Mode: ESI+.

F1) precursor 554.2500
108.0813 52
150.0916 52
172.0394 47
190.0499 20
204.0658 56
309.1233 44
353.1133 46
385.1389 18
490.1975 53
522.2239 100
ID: By mass alone: 150.0916 C9H12NO+, 108.0813 C7H10N+. Collision energy 27.5.

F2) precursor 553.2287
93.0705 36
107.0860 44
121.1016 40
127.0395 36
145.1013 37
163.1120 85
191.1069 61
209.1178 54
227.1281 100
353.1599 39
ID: Ion formula probably C27H37O12+. Collision energy 27.5.

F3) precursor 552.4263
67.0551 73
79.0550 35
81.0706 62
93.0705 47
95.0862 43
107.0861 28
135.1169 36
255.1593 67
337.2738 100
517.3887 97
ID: Fragment formulas: 517.3887 C32H53O5+, 337.2738 C21H37O3+. Ion formula probably C32H58NO6+. Collision energy 27.5.

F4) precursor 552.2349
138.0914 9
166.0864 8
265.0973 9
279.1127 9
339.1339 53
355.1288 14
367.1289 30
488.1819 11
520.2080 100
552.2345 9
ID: Main product ions: 520.2080 C28H30N3O7+, 367.1289 C20H19N2O5+. Likely formula C29H33N3O8 ([M+H]+, ion C29H34N3O8+). Collision energy 27.5.

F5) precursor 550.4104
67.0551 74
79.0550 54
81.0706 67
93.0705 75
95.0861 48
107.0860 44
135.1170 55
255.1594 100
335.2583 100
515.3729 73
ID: Ion formula probably C32H56NO6+. Collision energy 27.5.

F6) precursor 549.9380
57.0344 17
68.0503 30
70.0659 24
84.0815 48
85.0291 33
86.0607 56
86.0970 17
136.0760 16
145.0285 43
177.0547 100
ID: By mass alone: 86.0607 C4H8NO+, 85.0291 C4H5O2+, 84.0815 C5H10N+. Often a marker: 84.0815 (lysine or pipecolate immonium); isomers are possible. Collision energy 27.5.

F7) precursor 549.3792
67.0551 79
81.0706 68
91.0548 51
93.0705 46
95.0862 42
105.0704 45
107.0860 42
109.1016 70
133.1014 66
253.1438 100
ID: Ion formula probably C32H53O7+. Collision energy 27.5.

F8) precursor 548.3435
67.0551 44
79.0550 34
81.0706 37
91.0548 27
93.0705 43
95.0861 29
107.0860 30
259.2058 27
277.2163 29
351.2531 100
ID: Peaks explained: 351.2531 C21H35O4+, 107.0860 C8H11+, 93.0705 C7H9+, 81.0706 C6H9+, 79.0550 C6H7+, 67.0551 C5H7+. A weak lead: MGMG 18:3;O, C27H46O10, [M+NH4]+. Collision energy 27.5.

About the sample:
Study organism: Sedum alfredii
Instrument: Q Exactive
Study: Reference metabolome of Sedum alfredii, several tissues, redundant spectra removed
